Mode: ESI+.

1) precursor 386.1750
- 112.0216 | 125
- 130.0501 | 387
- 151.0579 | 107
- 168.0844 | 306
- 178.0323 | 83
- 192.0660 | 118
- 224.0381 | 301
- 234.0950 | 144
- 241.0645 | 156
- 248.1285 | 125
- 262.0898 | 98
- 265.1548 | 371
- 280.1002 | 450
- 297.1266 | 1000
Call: Ranked ion formulas (unconfirmed): C17H28N3O5S+ 0.49. By mass alone: 130.0501 C5H8NO3+. Observed at 8.7 min.

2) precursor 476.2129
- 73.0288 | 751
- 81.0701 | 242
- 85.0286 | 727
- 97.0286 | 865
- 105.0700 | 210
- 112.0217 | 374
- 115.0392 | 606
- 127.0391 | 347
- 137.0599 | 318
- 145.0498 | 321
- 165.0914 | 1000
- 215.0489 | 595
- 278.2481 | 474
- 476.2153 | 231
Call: Ranked ion formulas (unconfirmed): C21H34NO11+ 0.89. Under C21H34NO11+: assigned ions: 165.0914 C10H13O2+, 145.0498 C6H9O4+, 137.0599 C8H9O2+, 127.0391 C6H7O3+, 115.0392 C5H7O3+, 105.0700 C8H9+, 97.0286 C5H5O2+, 85.0286 C4H5O2+, 81.0701 C6H9+, 73.0288 C3H5O2+. Observed at 8.8 min.

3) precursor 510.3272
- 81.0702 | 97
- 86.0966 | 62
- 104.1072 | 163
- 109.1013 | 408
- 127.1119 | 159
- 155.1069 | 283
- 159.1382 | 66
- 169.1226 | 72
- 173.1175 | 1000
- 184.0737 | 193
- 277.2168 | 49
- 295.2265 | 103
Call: Tentative composition C24H48NO10+. Observed at 10.1 min.
Fragment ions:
m/z 81.0702 C6H9+
m/z 109.1013 C8H13+
m/z 127.1119 C8H15O+
m/z 155.1069 C9H15O2+
m/z 159.1382 C9H19O2+
m/z 169.1226 C10H17O2+
m/z 173.1175 C9H17O3+
m/z 184.0737 C9H12O4+•
m/z 277.2168 C18H29O2+

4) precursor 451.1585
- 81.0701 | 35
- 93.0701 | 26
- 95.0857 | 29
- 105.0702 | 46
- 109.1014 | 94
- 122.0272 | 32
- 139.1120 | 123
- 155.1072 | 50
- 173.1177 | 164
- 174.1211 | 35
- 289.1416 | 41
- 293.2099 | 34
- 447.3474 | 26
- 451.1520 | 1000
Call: By mass alone: 173.1177 C9H17O3+, 155.1072 C9H15O2+, 139.1120 C9H15O+, 109.1014 C8H13+, 105.0702 C8H9+, 95.0857 C7H11+, 93.0701 C7H9+, 81.0701 C6H9+. Observed at 9.2 min.

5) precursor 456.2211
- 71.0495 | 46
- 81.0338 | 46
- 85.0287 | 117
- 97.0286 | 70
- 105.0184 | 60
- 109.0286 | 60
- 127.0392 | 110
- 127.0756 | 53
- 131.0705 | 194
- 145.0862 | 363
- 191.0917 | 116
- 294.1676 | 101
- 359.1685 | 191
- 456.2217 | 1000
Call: C20H35NNaO9+; most likely C20H35NO9 as [M+Na]+. No structure assigned. Likely class: Fatty Acyls. A better scan would help confirm this. Observed at 8.8 min.
Fragment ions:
m/z 71.0495 C4H7O+
m/z 81.0338 C5H5O+
m/z 85.0287 C4H5O2+
m/z 97.0286 C5H5O2+
m/z 105.0184 C3H5O4+
m/z 109.0286 C6H5O2+
m/z 127.0392 C6H7O3+
m/z 127.0756 C7H11O2+
m/z 131.0705 C6H11O3+
m/z 145.0862 C7H13O3+
m/z 191.0917 C8H15O5+
m/z 294.1676 C14H25NNaO4+ (C6H10O5 lost)
m/z 359.1685 C15H28NaO8+ (C5H7NO lost)
m/z 456.2217 precursor

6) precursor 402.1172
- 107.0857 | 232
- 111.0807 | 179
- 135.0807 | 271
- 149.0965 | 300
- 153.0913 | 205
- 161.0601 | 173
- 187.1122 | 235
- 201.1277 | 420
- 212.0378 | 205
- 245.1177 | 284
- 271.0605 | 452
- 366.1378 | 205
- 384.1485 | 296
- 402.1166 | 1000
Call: By mass alone: 149.0965 C10H13O+, 135.0807 C9H11O+, 111.0807 C7H11O+, 107.0857 C8H11+. Observed at 8.9 min.

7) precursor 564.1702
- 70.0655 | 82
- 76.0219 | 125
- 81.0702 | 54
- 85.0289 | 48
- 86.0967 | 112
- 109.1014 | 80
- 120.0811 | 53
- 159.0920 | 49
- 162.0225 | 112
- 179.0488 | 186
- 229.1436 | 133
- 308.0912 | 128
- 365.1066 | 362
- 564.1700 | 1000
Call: Ranked ion formulas (unconfirmed): C30H30NO8S+ 0.08. By mass alone: 159.0920 C10H11N2+, 120.0811 C8H10N+, 109.1014 C8H13+, 86.0967 C5H12N+, 85.0289 C4H5O2+, 81.0702 C6H9+, 70.0655 C4H8N+. Observed at 8.6 min.

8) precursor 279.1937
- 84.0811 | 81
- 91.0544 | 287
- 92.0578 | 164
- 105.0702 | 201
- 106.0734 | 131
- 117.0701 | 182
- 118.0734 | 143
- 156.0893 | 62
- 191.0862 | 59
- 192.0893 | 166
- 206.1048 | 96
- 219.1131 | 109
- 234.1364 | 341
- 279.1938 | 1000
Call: Tentative composition C20H24N+. What was isolated is the M+1 isotope of that ion. Observed at 9.0 min.

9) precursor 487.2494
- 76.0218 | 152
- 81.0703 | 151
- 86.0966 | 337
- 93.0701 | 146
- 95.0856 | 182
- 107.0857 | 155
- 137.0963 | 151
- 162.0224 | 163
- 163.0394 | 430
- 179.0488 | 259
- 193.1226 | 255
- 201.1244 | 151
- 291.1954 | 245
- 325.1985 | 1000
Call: Ranked ion formulas (unconfirmed): C23H39N2O7S+ 0.14. By mass alone: 137.0963 C9H13O+, 107.0857 C8H11+, 95.0856 C7H11+, 93.0701 C7H9+, 86.0966 C5H12N+, 81.0703 C6H9+. Observed at 8.9 min.

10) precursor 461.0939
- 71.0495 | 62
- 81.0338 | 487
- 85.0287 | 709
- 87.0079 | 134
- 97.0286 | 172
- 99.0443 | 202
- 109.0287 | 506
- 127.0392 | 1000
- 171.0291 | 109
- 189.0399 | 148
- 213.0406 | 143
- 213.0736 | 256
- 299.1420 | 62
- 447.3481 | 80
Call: Tentative composition C18H21O14+. Observed at 9.4 min.
Fragment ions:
m/z 71.0495 C4H7O+
m/z 81.0338 C5H5O+
m/z 85.0287 C4H5O2+
m/z 87.0079 C3H3O3+
m/z 97.0286 C5H5O2+
m/z 99.0443 C5H7O2+
m/z 109.0287 C6H5O2+
m/z 127.0392 C6H7O3+
m/z 171.0291 C7H7O5+
m/z 189.0399 C7H9O6+
m/z 213.0406 C9H9O6+

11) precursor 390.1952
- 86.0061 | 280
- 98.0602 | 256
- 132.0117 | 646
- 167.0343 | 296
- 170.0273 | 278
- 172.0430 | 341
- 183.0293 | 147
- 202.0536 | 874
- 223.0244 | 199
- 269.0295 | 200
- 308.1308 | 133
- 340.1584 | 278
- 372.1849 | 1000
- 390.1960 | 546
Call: C18H32NO6S+; most likely C18H31NO6S as [M+H]+. No structure assigned. Observed at 9.5 min.
Fragment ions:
m/z 86.0061 C3H4NS+
m/z 98.0602 C5H8NO+
m/z 132.0117 C4H6NO2S+
m/z 167.0343 C8H7O4+
m/z 170.0273 C7H8NO2S+
m/z 172.0430 C7H10NO2S+
m/z 183.0293 C8H7O5+
m/z 202.0536 C8H12NO3S+ (C10H20O3 lost)
m/z 308.1308 C16H22NO3S+ (C2H10O3 lost)
m/z 340.1584 C17H26NO4S+ (CH6O2 lost)
m/z 372.1849 C18H30NO5S+ (H2O lost)
m/z 390.1960 precursor

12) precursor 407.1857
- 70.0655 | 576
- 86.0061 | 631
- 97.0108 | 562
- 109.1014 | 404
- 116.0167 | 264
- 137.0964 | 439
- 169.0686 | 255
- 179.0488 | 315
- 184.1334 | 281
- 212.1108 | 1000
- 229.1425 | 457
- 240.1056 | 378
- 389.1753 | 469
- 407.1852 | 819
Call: Ranked ion formulas (unconfirmed): C17H31N2O7S+ 0.10. Precursor loses H2O to 389.1753. By mass alone: 137.0964 C9H13O+, 109.1014 C8H13+, 70.0655 C4H8N+. Observed at 8.6 min.

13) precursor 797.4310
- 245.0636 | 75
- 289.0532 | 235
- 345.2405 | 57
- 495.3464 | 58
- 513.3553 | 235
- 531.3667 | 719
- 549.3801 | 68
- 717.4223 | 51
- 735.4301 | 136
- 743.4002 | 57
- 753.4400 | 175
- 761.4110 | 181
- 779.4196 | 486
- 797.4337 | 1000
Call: Precursor loses H2O to 779.4196, 2 H2O to 761.4110, CO2 to 753.4400. Observed at 9.7 min.

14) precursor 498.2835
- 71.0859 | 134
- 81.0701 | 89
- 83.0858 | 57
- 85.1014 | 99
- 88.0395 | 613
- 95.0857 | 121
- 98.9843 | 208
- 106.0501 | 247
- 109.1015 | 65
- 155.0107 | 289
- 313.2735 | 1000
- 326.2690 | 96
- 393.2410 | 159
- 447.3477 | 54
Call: A weak lead: LPS 16:0, C22H44NO9P, [M+H]+. Observed at 10.3 min.
Fragment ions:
m/z 71.0859 C5H11+
m/z 81.0701 C6H9+
m/z 83.0858 C6H11+
m/z 85.1014 C6H13+
m/z 88.0395 C3H6NO2+
m/z 95.0857 C7H11+
m/z 98.9843 H4O4P+
m/z 106.0501 C3H8NO3+
m/z 109.1015 C8H13+
m/z 155.0107 C3H8O5P+
m/z 313.2735 C19H37O3+ (C3H8NO6P lost)
m/z 326.2690 C19H36NO3+ (C3H9O6P lost)
m/z 393.2410 C19H38O6P+ (C3H7NO3 lost)

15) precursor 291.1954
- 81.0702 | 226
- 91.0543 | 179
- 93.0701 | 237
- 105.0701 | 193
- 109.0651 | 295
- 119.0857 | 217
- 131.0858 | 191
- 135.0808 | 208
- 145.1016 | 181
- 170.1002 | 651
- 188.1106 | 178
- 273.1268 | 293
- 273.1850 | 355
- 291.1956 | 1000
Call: Composition C18H27O3+; not identified further. Observed at 9.8 min.
Fragment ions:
m/z 81.0702 C6H9+
m/z 91.0543 C7H7+
m/z 93.0701 C7H9+ (C11H18O3 lost)
m/z 105.0701 C8H9+ (C10H18O3 lost)
m/z 109.0651 C7H9O+ (C11H18O2 lost)
m/z 119.0857 C9H11+ (C9H16O3 lost)
m/z 131.0858 C10H11+ (C8H16O3 lost)
m/z 135.0808 C9H11O+ (C9H16O2 lost)
m/z 145.1016 C11H13+ (C7H14O3 lost)
m/z 273.1850 C18H25O2+ (H2O lost)
m/z 291.1956 precursor

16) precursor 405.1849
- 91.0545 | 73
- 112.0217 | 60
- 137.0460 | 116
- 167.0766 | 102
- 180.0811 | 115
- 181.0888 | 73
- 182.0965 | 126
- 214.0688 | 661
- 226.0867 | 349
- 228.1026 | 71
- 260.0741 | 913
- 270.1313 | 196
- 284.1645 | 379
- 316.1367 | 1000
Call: Tentative composition C21H29N2O4S+. Observed at 10.4 min.
Fragment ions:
m/z 91.0545 C7H7+
m/z 112.0217 C5H6NS+
m/z 167.0766 C9H13NS+•
m/z 180.0811 C13H10N+
m/z 182.0965 C13H12N+
m/z 214.0688 C13H12NS+ (C8H17NO4 lost)
m/z 226.0867 C14H12NO2+ (C7H17NO2S lost)
m/z 228.1026 C14H14NO2+ (C7H15NO2S lost)
m/z 260.0741 C14H14NO2S+ (C7H15NO2 lost)
m/z 270.1313 C17H20NS+ (C4H9NO4 lost)
m/z 284.1645 C18H22NO2+ (C3H7NO2S lost)
m/z 316.1367 C18H22NO2S+ (C3H7NO2 lost)

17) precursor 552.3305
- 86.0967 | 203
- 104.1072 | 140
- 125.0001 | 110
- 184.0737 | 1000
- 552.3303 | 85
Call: A weak lead: LPC 18:2;O2, C26H50NO9P, [M+H]+. Observed at 9.2 min.
Fragment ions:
m/z 86.0967 C5H12N+
m/z 104.1072 C5H14NO+
m/z 125.0001 C2H6O4P+
m/z 184.0737 C5H15NO4P+
m/z 552.3303 precursor

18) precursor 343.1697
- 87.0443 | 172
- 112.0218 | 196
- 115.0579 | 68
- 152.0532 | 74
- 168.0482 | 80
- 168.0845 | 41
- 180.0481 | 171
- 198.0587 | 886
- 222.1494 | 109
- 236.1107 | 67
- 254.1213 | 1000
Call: Ranked ion formulas (unconfirmed): C16H27N2O4S+ 0.18. By mass alone: 87.0443 C4H7O2+. Observed at 9.0 min.

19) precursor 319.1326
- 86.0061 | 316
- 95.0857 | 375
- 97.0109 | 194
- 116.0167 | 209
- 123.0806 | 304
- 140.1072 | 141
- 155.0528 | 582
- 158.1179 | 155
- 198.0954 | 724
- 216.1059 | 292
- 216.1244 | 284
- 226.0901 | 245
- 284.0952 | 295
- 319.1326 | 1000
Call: Tentative composition C13H23N2O5S+. This ion alone may not settle the call. Observed at 8.6 min.
Fragment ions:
m/z 86.0061 C3H4NS+
m/z 95.0857 C7H11+
m/z 97.0109 C5H5S+
m/z 116.0167 C4H6NOS+
m/z 123.0806 C8H11O+ (C5H12N2O4S lost)
m/z 140.1072 C8H14NO+ (C5H9NO4S lost)
m/z 155.0528 C8H11OS+ (C5H12N2O4 lost)
m/z 158.1179 C8H16NO2+ (C5H7NO3S lost)
m/z 198.0954 C10H16NOS+ (C3H7NO4 lost)
m/z 216.1059 C10H18NO2S+ (C3H5NO3 lost)
m/z 226.0901 C11H16NO2S+ (C2H7NO3 lost)
m/z 284.0952 C13H18NO4S+ (H2O + NH3 lost)
m/z 319.1326 precursor

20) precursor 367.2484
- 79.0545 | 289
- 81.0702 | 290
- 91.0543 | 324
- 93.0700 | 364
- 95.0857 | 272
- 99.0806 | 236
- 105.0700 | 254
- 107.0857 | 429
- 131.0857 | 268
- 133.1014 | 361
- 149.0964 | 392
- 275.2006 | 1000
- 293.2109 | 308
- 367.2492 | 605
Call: A weak lead: MG 18:4;O, C21H34O5, [M+H]+. Observed at 9.9 min.
Fragment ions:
m/z 79.0545 C6H7+
m/z 81.0702 C6H9+
m/z 91.0543 C7H7+
m/z 93.0700 C7H9+
m/z 95.0857 C7H11+
m/z 99.0806 C6H11O+
m/z 105.0700 C8H9+
m/z 107.0857 C8H11+
m/z 131.0857 C10H11+
m/z 133.1014 C10H13+
m/z 149.0964 C10H13O+
m/z 275.2006 C18H27O2+ (C3H8O3 lost)
m/z 293.2109 C18H29O3+ (C3H6O2 lost)
m/z 367.2492 precursor

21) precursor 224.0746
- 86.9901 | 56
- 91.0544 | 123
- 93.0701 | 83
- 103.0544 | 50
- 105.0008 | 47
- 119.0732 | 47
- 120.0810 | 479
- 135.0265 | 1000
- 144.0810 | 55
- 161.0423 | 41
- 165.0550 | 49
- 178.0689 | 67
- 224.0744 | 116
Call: [M+H]+ of C11H13NO2S; best candidate, uncertain: 2-benzyl-1,3-thiazolidine-4-carboxylic acid, O=C(O)C1CSC(Cc2ccccc2)N1. Likely class: Carboxylic acids and derivatives. Observed at 8.6 min.
Ranked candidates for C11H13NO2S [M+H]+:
2-benzyl-1,3-thiazolidine-4-carboxylic acid, O=C(O)C1CSC(Cc2ccccc2)N1 (0.67)
2-(4-methylphenyl)-1,3-thiazolidine-4-carboxylic acid, Cc1ccc(C2NC(C(=O)O)CS2)cc1 (0.04)
none of these (0.29)
Fragment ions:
m/z 86.9901 C3H3OS+ (C8H11NO lost)
m/z 91.0544 C7H7+ (C4H7NO2S lost)
m/z 93.0701 C7H9+ (C4H5NO2S lost)
m/z 103.0544 C8H7+ (C3H7NO2S lost)
m/z 105.0008 C3H5O2S+ (C8H9N lost)
m/z 120.0810 C8H10N+ (C3H4O2S lost)
m/z 135.0265 C8H7S+ (C3H7NO2 lost)
m/z 144.0810 C10H10N+ (CH4O2S lost)
m/z 161.0423 C10H9S+ (CH5NO2 lost)
m/z 178.0689 C10H12NS+ (CH2O2 lost)
m/z 224.0744 precursor

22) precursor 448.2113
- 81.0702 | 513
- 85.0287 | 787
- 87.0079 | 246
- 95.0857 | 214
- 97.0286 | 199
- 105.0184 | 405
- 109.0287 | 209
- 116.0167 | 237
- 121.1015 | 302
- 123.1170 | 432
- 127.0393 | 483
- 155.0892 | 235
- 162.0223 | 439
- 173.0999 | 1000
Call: Tentative composition C19H34N3O7S+. Likely class: Carboxylic acids and derivatives. Observed at 9.0 min.
Fragment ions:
m/z 81.0702 C6H9+
m/z 85.0287 C4H5O2+
m/z 87.0079 C3H3O3+
m/z 95.0857 C7H11+
m/z 97.0286 C5H5O2+
m/z 105.0184 C3H5O4+
m/z 109.0287 C6H5O2+
m/z 116.0167 C4H6NOS+
m/z 121.1015 C9H13+
m/z 123.1170 C9H15+
m/z 127.0393 C6H7O3+
m/z 155.0892 C9H15S+
m/z 162.0223 C5H8NO3S+
m/z 173.0999 C9H17OS+

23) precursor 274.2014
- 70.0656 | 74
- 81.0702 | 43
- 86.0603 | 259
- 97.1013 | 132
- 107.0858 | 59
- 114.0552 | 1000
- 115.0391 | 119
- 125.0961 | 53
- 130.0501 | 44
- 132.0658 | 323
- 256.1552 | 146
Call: Tentative composition C14H28NO4+. Observed at 8.7 min.
Fragment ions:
m/z 70.0656 C4H8N+
m/z 81.0702 C6H9+ (C8H19NO4 lost)
m/z 86.0603 C4H8NO+ (C10H20O3 lost)
m/z 97.1013 C7H13+ (C7H15NO4 lost)
m/z 107.0858 C8H11+ (C6H17NO4 lost)
m/z 114.0552 C5H8NO2+ (C9H20O2 lost)
m/z 115.0391 C5H7O3+ (C9H21NO lost)
m/z 125.0961 C8H13O+ (C6H15NO3 lost)
m/z 130.0501 C5H8NO3+ (C9H20O lost)
m/z 132.0658 C5H10NO3+ (C9H18O lost)

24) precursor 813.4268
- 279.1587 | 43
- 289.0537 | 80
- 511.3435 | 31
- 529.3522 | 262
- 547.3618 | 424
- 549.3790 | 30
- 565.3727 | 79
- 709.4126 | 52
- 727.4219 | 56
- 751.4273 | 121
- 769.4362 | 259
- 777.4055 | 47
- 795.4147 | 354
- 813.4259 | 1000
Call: Precursor loses H2O to 795.4147, 2 H2O to 777.4055, CO2 to 769.4362. Observed at 9.8 min.

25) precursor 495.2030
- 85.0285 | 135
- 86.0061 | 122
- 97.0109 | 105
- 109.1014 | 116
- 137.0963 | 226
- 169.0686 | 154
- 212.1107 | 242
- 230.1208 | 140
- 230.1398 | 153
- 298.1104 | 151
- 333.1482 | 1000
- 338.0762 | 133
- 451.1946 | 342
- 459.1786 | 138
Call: By mass alone: 137.0963 C9H13O+, 109.1014 C8H13+, 85.0285 C4H5O2+. Observed at 9.1 min.

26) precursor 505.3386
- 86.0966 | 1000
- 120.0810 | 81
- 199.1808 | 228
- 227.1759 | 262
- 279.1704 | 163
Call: [M+H]+ of C27H44N4O5; a weak lead is CC(C)CC(N)C(=O)NC(CC(C)C)C(=O)NC(CC(C)C)C(=O)NC(Cc1ccccc1)C(=O)O or something close to it. Likely class: Polypeptides. Observed at 8.7 min.
Ranked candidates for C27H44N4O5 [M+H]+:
CC(C)CC(N)C(=O)NC(CC(C)C)C(=O)NC(CC(C)C)C(=O)NC(Cc1ccccc1)C(=O)O (0.15)
CCC(C)C(N)C(=O)NC(C(=O)NC(C(=O)NC(Cc1ccccc1)C(=O)O)C(C)CC)C(C)CC (0.06)
none of these (0.79)
Fragment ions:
m/z 86.0966 C5H12N+
m/z 120.0810 C8H10N+
m/z 199.1808 C11H23N2O+
m/z 227.1759 C12H23N2O2+
m/z 279.1704 C15H23N2O3+

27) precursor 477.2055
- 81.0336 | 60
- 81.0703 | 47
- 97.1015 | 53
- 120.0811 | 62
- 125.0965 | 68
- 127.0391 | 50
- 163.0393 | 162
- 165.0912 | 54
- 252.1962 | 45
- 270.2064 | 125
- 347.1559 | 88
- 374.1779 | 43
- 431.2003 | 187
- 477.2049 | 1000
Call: Ranked ion formulas (unconfirmed): C24H33N2O6S+ 0.63. If right, neutral C24H32N2O6S, [M+H]+. Under C24H33N2O6S+: assigned ions: 431.2003 C23H31N2O4S+, 374.1779 C21H28NO3S+, 270.2064 C15H28NO3+, 252.1962 C15H26NO2+, 165.0912 C10H13O2+, 163.0393 C9H7O3+, 127.0391 C6H7O3+, 125.0965 C8H13O+, 120.0811 C8H10N+, 97.1015 C7H13+, 81.0703 C6H9+, 81.0336 C5H5O+. Precursor loses CH2O2 to 431.2003. Observed at 9.1 min.

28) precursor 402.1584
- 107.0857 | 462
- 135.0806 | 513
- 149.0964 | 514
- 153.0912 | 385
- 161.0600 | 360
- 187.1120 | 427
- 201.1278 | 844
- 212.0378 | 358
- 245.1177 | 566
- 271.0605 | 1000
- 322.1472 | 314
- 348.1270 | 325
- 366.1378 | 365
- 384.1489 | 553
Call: C18H28NO7S+; most likely C18H27NO7S as [M+H]+. No structure assigned. Observed at 8.9 min.
Fragment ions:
m/z 107.0857 C8H11+
m/z 135.0806 C9H11O+
m/z 149.0964 C10H13O+
m/z 153.0912 C9H13O2+
m/z 161.0600 C10H9O2+
m/z 187.1120 C13H15O+
m/z 201.1278 C14H17O+
m/z 212.0378 C9H10NO3S+ (C9H18O4 lost)
m/z 245.1177 C15H17O3+ (C3H11NO4S lost)
m/z 322.1472 C17H24NO3S+ (CH4O4 lost)
m/z 348.1270 C18H22NO4S+ (3 H2O lost)
m/z 366.1378 C18H24NO5S+ (2 H2O lost)
m/z 384.1489 C18H26NO6S+ (H2O lost)

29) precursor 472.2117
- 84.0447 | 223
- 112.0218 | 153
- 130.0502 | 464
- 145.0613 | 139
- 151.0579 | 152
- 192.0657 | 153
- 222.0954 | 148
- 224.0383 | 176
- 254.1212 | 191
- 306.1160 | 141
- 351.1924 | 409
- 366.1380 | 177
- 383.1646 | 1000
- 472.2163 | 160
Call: Ranked ion formulas (unconfirmed): C21H34N3O7S+ 0.47. By mass alone: 145.0613 C5H9N2O3+, 130.0502 C5H8NO3+, 84.0447 C4H6NO+. Observed at 8.9 min.

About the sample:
Sample origin: Solanum lycopersicum
Mass spectrometer: Q Exactive
This injection: extract: methanol-water (1:1); material: Seed; method: Scherzo column, positive ESI, Q Exactive
Project: Tomato Endophyte Positive Mode
MassIVE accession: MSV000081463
